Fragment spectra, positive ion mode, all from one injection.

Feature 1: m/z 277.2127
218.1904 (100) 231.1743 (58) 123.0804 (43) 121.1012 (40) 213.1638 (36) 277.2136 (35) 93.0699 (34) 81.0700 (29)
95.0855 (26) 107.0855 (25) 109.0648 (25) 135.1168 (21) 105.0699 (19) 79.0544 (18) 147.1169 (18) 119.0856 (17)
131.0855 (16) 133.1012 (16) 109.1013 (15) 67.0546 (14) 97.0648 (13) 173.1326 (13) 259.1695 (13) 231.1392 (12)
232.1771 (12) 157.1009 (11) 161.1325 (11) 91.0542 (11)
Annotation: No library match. Formula: undetermined. Small ions: 109.1013 C8H13+, 95.0855 C7H11+, 81.0700 C6H9+, 67.0546 C5H7+. It comes off at 3.5 min.

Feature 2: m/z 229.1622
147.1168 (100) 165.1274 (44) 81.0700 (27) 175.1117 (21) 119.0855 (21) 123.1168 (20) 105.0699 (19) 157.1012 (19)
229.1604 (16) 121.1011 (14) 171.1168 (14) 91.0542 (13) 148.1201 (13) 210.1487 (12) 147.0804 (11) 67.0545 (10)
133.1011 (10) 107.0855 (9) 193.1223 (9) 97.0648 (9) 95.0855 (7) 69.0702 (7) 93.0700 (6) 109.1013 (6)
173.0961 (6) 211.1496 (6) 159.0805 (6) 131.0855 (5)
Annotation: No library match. Candidate ion formulas, none certain: C13H25OS+, score 0.62. Top candidate: [M+H]+ of C13H24OS. Under C13H25OS+: fragments: 165.1274 C11H17O+, 147.1168 C11H15+, 133.1011 C10H13+, 123.1168 C9H15+, 121.1011 C9H13+, 119.0855 C9H11+, 109.1013 C8H13+, 107.0855 C8H11+, 105.0699 C8H9+, 97.0648 C6H9O+, 95.0855 C7H11+, 93.0700 C7H9+, 91.0542 C7H7+, 81.0700 C6H9+, 69.0702 C5H9+, 67.0545 C5H7+. It comes off at 3.4 min.

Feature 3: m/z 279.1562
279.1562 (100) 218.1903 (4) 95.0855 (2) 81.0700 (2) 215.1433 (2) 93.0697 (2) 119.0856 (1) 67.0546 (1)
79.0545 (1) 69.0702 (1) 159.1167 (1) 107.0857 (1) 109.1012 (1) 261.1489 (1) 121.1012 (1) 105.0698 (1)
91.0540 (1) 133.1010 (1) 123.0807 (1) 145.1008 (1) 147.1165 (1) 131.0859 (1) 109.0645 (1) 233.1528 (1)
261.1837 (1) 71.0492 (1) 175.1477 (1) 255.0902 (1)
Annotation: Composition C14H24NaO4+; not identified further. This ion alone may not settle the call. Estimated probability 0.96. It comes off at 3.5 min.
Fragment ions: 279.1562 = precursor; 175.1477 = C13H19+; 159.1167 = C12H15+; 147.1165 = C11H15+; 145.1008 = C11H13+; 133.1010 = C10H13+; 131.0859 = C10H11+; 123.0807 = C8H11O+; 121.1012 = C9H13+; 119.0856 = C9H11+; 109.1012 = C8H13+; 109.0645 = C7H9O+; 107.0857 = C8H11+; 105.0698 = C8H9+; 95.0855 = C7H11+; 93.0697 = C7H9+; 91.0540 = C7H7+; 81.0700 = C6H9+; 79.0545 = C6H7+; 71.0492 = C4H7O+; 69.0702 = C5H9+; 67.0546 = C5H7+

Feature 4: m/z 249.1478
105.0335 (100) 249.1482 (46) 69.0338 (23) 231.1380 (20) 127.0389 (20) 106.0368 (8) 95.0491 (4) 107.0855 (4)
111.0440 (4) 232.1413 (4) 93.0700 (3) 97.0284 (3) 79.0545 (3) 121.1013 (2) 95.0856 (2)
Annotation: Best ion formula, uncertain: C15H21O3+. This scan alone may not settle the call. Estimated probability 0.81. It comes off at 3.4 min.
Fragment ions: 249.1482 = precursor; 231.1380 = C15H19O2+; 127.0389 = C6H7O3+; 105.0335 = C7H5O+; 69.0338 = C4H5O+

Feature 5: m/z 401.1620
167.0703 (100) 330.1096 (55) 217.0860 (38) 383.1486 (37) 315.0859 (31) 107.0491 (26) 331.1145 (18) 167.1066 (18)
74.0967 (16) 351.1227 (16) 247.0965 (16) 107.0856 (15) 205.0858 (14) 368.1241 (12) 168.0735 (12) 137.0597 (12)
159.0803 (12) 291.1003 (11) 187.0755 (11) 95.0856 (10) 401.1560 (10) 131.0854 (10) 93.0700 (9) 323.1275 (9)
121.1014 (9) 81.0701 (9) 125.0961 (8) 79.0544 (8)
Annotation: Likely syringaresinol, COc1cc(C2OCC3C(c4cc(OC)c(O)c(OC)c4)OCC23)cc(OC)c1O (C22H26O8, [M+H-H2O]+). Estimated probability 0.89. It comes off at 3.6 min.
Structure candidates for C22H26O8 [M+H-H2O]+, most likely first: 89% syringaresinol, COc1cc(C2OCC3C(c4cc(OC)c(O)c(OC)c4)OCC23)cc(OC)c1O; 11% something else
Fragment ions: 401.1560 = precursor; 383.1486 = C22H23O6+; 368.1241 = C21H20O6+•; 351.1227 = C21H19O5+; 330.1096 = C18H18O6+•; 323.1275 = C20H19O4+; 315.0859 = C17H15O6+; 291.1003 = C19H15O3+; 247.0965 = C14H15O4+; 217.0860 = C13H13O3+; 205.0858 = C12H13O3+; 187.0755 = C12H11O2+; 167.1066 = C10H15O2+; 167.0703 = C9H11O3+; 159.0803 = C11H11O+; 137.0597 = C8H9O2+; 131.0854 = C10H11+; 125.0961 = C8H13O+; 121.1014 = C9H13+; 107.0856 = C8H11+; 107.0491 = C7H7O+; 95.0856 = C7H11+; 93.0700 = C7H9+; 81.0701 = C6H9+; 79.0544 = C6H7+

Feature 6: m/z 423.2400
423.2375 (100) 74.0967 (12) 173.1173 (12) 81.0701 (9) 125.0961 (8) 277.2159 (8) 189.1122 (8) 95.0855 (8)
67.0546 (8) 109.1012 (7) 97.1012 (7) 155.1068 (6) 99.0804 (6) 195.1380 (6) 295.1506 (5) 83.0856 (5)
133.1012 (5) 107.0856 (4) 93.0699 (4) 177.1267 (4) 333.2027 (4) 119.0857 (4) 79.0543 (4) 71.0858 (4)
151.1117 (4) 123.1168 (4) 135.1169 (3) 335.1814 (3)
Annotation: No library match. Formula: undetermined. Small ions: 155.1068 C9H15O2+, 135.1169 C10H15+, 133.1012 C10H13+, 123.1168 C9H15+, 119.0857 C9H11+, 109.1012 C8H13+, 107.0856 C8H11+, 97.1012 C7H13+, 95.0855 C7H11+, 93.0699 C7H9+, 83.0856 C6H11+, 81.0701 C6H9+, 79.0543 C6H7+, 74.0967 C4H12N+, 71.0858 C5H11+, 67.0546 C5H7+. It comes off at 3.7 min.

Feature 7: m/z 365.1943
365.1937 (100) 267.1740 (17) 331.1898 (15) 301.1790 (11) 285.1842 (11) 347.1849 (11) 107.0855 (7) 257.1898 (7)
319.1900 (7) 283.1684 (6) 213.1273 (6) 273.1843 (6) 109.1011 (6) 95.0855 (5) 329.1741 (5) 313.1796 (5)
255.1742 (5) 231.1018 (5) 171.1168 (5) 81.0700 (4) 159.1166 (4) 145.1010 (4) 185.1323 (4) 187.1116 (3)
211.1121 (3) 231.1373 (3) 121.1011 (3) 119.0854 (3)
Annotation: Likely formula C20H28O6 ([M+H]+, ion C20H29O6+). This scan alone may not settle the call. Estimated probability 0.72. It comes off at 3.4 min.
Fragment ions: 365.1937 = precursor; 347.1849 = C20H27O5+; 329.1741 = C20H25O4+; 319.1900 = C19H27O4+; 301.1790 = C19H25O3+; 285.1842 = C19H25O2+; 283.1684 = C19H23O2+; 273.1843 = C18H25O2+; 267.1740 = C19H23O+; 257.1898 = C18H25O+; 255.1742 = C18H23O+; 231.1373 = C15H19O2+; 231.1018 = C14H15O3+; 213.1273 = C15H17O+; 187.1116 = C13H15O+; 185.1323 = C14H17+; 171.1168 = C13H15+; 159.1166 = C12H15+; 145.1010 = C11H13+; 121.1011 = C9H13+; 119.0854 = C9H11+; 109.1011 = C8H13+; 107.0855 = C8H11+; 95.0855 = C7H11+; 81.0700 = C6H9+

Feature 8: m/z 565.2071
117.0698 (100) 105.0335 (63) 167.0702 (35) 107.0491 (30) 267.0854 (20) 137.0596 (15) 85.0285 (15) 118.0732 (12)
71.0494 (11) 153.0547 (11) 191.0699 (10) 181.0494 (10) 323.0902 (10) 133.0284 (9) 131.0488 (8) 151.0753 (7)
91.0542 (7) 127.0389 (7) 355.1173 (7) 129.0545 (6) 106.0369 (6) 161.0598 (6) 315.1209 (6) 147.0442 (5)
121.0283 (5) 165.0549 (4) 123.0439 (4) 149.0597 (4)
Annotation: Best ion formula, uncertain: C31H33O10+. This scan alone may not settle the call. Estimated probability 0.76. It comes off at 3.5 min.
Fragment ions: 355.1173 = C20H19O6+; 323.0902 = C19H15O5+; 315.1209 = C18H19O5+; 267.0854 = C13H15O6+; 191.0699 = C11H11O3+; 181.0494 = C9H9O4+; 167.0702 = C9H11O3+; 165.0549 = C9H9O3+; 161.0598 = C10H9O2+; 153.0547 = C8H9O3+; 151.0753 = C9H11O2+; 149.0597 = C9H9O2+; 147.0442 = C9H7O2+; 137.0596 = C8H9O2+; 133.0284 = C8H5O2+; 131.0488 = C9H7O+; 129.0545 = C6H9O3+; 127.0389 = C6H7O3+; 123.0439 = C7H7O2+; 121.0283 = C7H5O2+; 117.0698 = C9H9+; 107.0491 = C7H7O+; 105.0335 = C7H5O+; 91.0542 = C7H7+; 85.0285 = C4H5O2+; 71.0494 = C4H7O+

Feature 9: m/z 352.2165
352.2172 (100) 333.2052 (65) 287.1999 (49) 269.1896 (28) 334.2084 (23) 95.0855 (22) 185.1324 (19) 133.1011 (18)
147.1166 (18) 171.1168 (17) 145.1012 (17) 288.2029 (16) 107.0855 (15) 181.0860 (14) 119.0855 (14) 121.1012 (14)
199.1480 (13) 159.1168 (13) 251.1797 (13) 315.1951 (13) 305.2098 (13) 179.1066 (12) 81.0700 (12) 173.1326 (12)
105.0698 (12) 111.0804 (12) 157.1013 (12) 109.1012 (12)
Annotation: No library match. Formula: undetermined. Small ions: 173.1326 C13H17+, 171.1168 C13H15+, 159.1168 C12H15+, 157.1013 C12H13+, 147.1166 C11H15+, 145.1012 C11H13+, 133.1011 C10H13+, 121.1012 C9H13+, 119.0855 C9H11+, 109.1012 C8H13+, 107.0855 C8H11+, 105.0698 C8H9+, 95.0855 C7H11+, 81.0700 C6H9+. It comes off at 3.7 min.

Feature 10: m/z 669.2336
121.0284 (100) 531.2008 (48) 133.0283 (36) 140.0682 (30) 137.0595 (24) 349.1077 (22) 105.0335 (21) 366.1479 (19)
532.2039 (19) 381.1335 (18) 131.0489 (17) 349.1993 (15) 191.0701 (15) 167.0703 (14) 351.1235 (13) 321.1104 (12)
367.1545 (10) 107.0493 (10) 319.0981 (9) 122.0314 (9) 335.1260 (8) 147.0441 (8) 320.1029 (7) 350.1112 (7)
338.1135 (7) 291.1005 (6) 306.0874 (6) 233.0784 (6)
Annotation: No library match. Candidate ion formulas, none certain: C26H41N2O18+, score 0.60. Under C26H41N2O18+: assigned ions: 531.2008 C19H35N2O15+, 381.1335 C10H25N2O13+, 367.1545 C22H23O5+, 366.1479 C25H20NO2+, 349.1993 C20H29O5+, 335.1260 C21H19O4+, 321.1104 C20H17O4+, 291.1005 C19H15O3+, 191.0701 C11H11O3+, 167.0703 C9H11O3+, 147.0441 C9H7O2+, 137.0595 C8H9O2+, 133.0283 C8H5O2+, 131.0489 C9H7O+, 121.0284 C7H5O2+, 107.0493 C7H7O+, 105.0335 C7H5O+. It comes off at 3.5 min.

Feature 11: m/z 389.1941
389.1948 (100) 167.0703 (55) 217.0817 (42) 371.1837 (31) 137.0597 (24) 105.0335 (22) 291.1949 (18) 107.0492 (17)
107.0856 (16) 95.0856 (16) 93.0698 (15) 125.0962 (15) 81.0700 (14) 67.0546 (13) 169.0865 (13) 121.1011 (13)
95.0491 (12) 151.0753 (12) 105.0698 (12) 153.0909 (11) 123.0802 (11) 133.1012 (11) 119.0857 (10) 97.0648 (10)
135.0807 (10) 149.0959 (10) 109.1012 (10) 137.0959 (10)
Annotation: Best ion formula, uncertain: C22H29O6+. This spectrum alone may not be enough to confirm it. Estimated probability 0.57. It comes off at 3.4 min.
Fragment ions: 389.1948 = precursor; 371.1837 = C22H27O5+; 291.1949 = C18H27O3+; 169.0865 = C9H13O3+; 167.0703 = C9H11O3+; 153.0909 = C9H13O2+; 151.0753 = C9H11O2+; 149.0959 = C10H13O+; 137.0959 = C9H13O+; 137.0597 = C8H9O2+; 135.0807 = C9H11O+; 133.1012 = C10H13+; 125.0962 = C8H13O+; 123.0802 = C8H11O+; 121.1011 = C9H13+; 119.0857 = C9H11+; 109.1012 = C8H13+; 107.0856 = C8H11+; 107.0492 = C7H7O+; 105.0698 = C8H9+; 105.0335 = C7H5O+; 97.0648 = C6H9O+; 95.0856 = C7H11+; 95.0491 = C6H7O+; 93.0698 = C7H9+; 81.0700 = C6H9+; 67.0546 = C5H7+

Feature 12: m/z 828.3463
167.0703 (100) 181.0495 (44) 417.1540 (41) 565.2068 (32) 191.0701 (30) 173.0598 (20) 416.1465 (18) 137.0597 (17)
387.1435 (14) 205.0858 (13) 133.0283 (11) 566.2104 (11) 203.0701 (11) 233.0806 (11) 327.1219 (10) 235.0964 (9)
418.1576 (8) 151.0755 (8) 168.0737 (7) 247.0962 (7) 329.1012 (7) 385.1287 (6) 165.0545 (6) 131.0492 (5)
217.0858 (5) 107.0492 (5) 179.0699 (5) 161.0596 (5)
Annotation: Tentatively COc1cc(C(O)C(CO)Oc2c(OC)cc(C3OCC4C(c5cc(OC)c(OC(CO)C(O)c6ccc(O)c(OC)c6)c(OC)c5)OCC34)cc2OC)ccc1O or a related isomer (C42H50O16, [M+NH4]+). Estimated probability 0.52. It comes off at 3.7 min.
Structure candidates for C42H50O16 [M+NH4]+, most likely first: 20% COc1cc(C(O)C(CO)Oc2ccc(C(O)C(CO)Oc3c(OC)cc(C4OCC5C(c6cc(OC)c(O)c(OC)c6)OCC45)cc3OC)cc2OC)ccc1O; 7% COc1cc(C(O)C(CO)Oc2c(OC)cc(C3OCC4C(c5cc(OC)c(OC(CO)C(O)c6ccc(O)c(OC)c6)c(OC)c5)OCC34)cc2OC)ccc1O; 3% Phyllostadimer A, COc1cc(C(O)C2COC(c3cc(OC)c(O)c(OC)c3)C(C3COC(C(O)c4ccc(O)c(OC)c4)COC3c3cc(OC)c(O)c(OC)c3)CO2)ccc1O; 70% something else
Fragment ions: 565.2068 = C31H33O10+; 417.1540 = C22H25O8+; 416.1465 = C22H24O8+•; 387.1435 = C21H23O7+; 385.1287 = C21H21O7+; 329.1012 = C18H17O6+; 327.1219 = C19H19O5+; 247.0962 = C14H15O4+; 235.0964 = C13H15O4+; 233.0806 = C13H13O4+; 217.0858 = C13H13O3+; 205.0858 = C12H13O3+; 203.0701 = C12H11O3+; 191.0701 = C11H11O3+; 181.0495 = C9H9O4+; 179.0699 = C10H11O3+; 173.0598 = C11H9O2+; 167.0703 = C9H11O3+; 165.0545 = C9H9O3+; 161.0596 = C10H9O2+; 151.0755 = C9H11O2+; 137.0597 = C8H9O2+; 133.0283 = C8H5O2+; 131.0492 = C9H7O+; 107.0492 = C7H7O+

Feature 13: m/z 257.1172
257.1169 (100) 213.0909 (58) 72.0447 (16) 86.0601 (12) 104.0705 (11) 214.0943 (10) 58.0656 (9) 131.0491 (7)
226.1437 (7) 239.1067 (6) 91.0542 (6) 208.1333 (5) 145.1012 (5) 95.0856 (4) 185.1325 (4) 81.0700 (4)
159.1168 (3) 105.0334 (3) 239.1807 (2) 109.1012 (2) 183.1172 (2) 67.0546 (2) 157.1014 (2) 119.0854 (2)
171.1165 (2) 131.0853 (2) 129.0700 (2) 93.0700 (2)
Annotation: Likely formula C16H16O3 ([M+H]+, ion C16H17O3+). Estimated probability 0.75. It comes off at 3.5 min.
Fragment ions: 257.1169 = precursor; 239.1067 = C16H15O2+; 213.0909 = C14H13O2+; 185.1325 = C14H17+; 159.1168 = C12H15+; 145.1012 = C11H13+; 131.0491 = C9H7O+; 109.1012 = C8H13+; 105.0334 = C7H5O+; 95.0856 = C7H11+; 91.0542 = C7H7+; 81.0700 = C6H9+

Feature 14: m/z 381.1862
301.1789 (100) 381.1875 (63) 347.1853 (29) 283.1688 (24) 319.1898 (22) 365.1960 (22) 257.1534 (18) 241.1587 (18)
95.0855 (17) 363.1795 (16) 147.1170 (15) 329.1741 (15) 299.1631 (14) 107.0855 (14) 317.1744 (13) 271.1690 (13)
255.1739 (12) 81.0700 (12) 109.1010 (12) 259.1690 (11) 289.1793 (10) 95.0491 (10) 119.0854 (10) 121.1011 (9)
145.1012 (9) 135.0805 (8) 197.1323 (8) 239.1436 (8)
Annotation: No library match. Formula: undetermined. Small ions: 147.1170 C11H15+, 145.1012 C11H13+, 121.1011 C9H13+, 119.0854 C9H11+, 109.1010 C8H13+, 107.0855 C8H11+, 95.0855 C7H11+, 81.0700 C6H9+. It comes off at 3.5 min.

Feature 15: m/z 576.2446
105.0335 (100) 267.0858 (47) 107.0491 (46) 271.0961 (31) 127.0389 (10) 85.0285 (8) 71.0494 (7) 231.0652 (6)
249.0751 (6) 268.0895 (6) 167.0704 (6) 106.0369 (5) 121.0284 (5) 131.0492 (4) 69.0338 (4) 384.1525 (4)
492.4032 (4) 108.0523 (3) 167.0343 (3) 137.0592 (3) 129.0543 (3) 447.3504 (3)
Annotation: Best ion formula, uncertain: C29H38NO11+. Estimated probability 0.69. It comes off at 3.4 min.
Fragment ions: 271.0961 = C16H15O4+; 267.0858 = C13H15O6+; 249.0751 = C13H13O5+; 231.0652 = C13H11O4+; 167.0704 = C9H11O3+; 127.0389 = C6H7O3+; 121.0284 = C7H5O2+; 107.0491 = C7H7O+; 105.0335 = C7H5O+; 85.0285 = C4H5O2+; 71.0494 = C4H7O+

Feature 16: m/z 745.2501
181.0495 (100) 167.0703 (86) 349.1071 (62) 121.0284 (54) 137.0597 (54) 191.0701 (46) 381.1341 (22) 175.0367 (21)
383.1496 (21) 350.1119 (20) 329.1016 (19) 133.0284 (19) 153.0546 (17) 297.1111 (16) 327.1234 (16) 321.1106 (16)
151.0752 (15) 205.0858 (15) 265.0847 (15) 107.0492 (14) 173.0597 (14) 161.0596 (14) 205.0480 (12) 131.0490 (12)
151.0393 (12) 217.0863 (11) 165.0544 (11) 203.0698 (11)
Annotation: Likely formula C38H42O14 ([M+Na]+, ion C38H42NaO14+). This ion alone may not settle the call. Estimated probability 0.85. It comes off at 3.5 min.
Fragment ions: 383.1496 = C22H23O6+; 381.1341 = C22H21O6+; 349.1071 = C21H17O5+; 329.1016 = C18H17O6+; 327.1234 = C19H19O5+; 217.0863 = C13H13O3+; 205.0858 = C12H13O3+; 205.0480 = C9H10NaO4+; 203.0698 = C12H11O3+; 191.0701 = C11H11O3+; 181.0495 = C9H9O4+; 175.0367 = C8H8NaO3+; 173.0597 = C11H9O2+; 167.0703 = C9H11O3+; 165.0544 = C9H9O3+; 161.0596 = C10H9O2+; 153.0546 = C8H9O3+; 151.0752 = C9H11O2+; 151.0393 = C8H7O3+; 137.0597 = C8H9O2+; 133.0284 = C8H5O2+; 131.0490 = C9H7O+; 121.0284 = C7H5O2+; 107.0492 = C7H7O+

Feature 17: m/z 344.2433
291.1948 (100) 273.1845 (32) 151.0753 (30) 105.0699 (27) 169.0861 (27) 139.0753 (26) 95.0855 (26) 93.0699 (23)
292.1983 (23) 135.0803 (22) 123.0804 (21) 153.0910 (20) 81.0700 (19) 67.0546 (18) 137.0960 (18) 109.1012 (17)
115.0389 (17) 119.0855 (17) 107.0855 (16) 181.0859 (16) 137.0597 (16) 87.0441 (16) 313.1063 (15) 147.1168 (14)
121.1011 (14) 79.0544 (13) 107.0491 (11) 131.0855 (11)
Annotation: Best ion formula, uncertain: C18H34NO5+. This ion alone may not settle the call. Estimated probability 0.50. It comes off at 3.5 min.
Fragment ions: 291.1948 = C18H27O3+; 273.1845 = C18H25O2+; 181.0859 = C10H13O3+; 169.0861 = C9H13O3+; 153.0910 = C9H13O2+; 151.0753 = C9H11O2+; 147.1168 = C11H15+; 139.0753 = C8H11O2+; 137.0960 = C9H13O+; 137.0597 = C8H9O2+; 135.0803 = C9H11O+; 131.0855 = C10H11+; 123.0804 = C8H11O+; 121.1011 = C9H13+; 119.0855 = C9H11+; 115.0389 = C5H7O3+; 109.1012 = C8H13+; 107.0855 = C8H11+; 107.0491 = C7H7O+; 105.0699 = C8H9+; 95.0855 = C7H11+; 93.0699 = C7H9+; 87.0441 = C4H7O2+; 81.0700 = C6H9+; 79.0544 = C6H7+; 67.0546 = C5H7+

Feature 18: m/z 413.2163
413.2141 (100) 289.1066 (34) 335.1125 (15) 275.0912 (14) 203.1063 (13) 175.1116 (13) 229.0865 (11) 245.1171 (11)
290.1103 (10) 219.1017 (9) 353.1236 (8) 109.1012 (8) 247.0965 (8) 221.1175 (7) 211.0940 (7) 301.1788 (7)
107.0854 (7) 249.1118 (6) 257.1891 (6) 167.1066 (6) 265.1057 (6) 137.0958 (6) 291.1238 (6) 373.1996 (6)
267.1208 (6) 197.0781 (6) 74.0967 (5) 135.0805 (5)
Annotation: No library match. Formula: undetermined. Small ions: 109.1012 C8H13+, 107.0854 C8H11+, 74.0967 C4H12N+. It comes off at 3.5 min.

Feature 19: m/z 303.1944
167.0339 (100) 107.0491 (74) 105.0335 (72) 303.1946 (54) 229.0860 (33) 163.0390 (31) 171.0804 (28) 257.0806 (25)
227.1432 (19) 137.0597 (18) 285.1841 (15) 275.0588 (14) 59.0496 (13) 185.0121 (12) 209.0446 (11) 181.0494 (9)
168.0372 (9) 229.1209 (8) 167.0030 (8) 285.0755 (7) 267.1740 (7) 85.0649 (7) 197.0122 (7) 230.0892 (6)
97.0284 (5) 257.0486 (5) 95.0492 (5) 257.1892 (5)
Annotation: Likely formula C19H26O3 ([M+H]+, ion C19H27O3+). This scan alone may not settle the call. Estimated probability 0.74. It comes off at 3.6 min.
Structure candidates for C19H26O3 [M+H]+, most likely first: 39% formestane, CC12CCC3C(CCC4=C(O)C(=O)CCC43C)C1CCC2=O; 3% 9alpha-hydroxy-androst-4-ene-3,17-dione, CC12CCC3(O)C(CCC4=CC(=O)CCC43C)C1CCC2=O; 58% something else
Fragment ions: 303.1946 = precursor; 285.1841 = C19H25O2+; 267.1740 = C19H23O+; 257.1892 = C18H25O+; 229.1209 = C15H17O2+; 227.1432 = C16H19O+; 171.0804 = C12H11O+; 163.0390 = C9H7O3+; 137.0597 = C8H9O2+; 107.0491 = C7H7O+; 105.0335 = C7H5O+; 97.0284 = C5H5O2+; 95.0492 = C6H7O+; 85.0649 = C5H9O+; 59.0496 = C3H7O+

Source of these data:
Sample origin: Mus musculus
Acquired on: Q Exactive
Study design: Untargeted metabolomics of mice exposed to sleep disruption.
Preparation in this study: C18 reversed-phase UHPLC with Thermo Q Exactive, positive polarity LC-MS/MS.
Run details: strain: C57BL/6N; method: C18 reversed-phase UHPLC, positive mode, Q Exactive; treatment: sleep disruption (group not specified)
Dataset: ONR MouseStudy
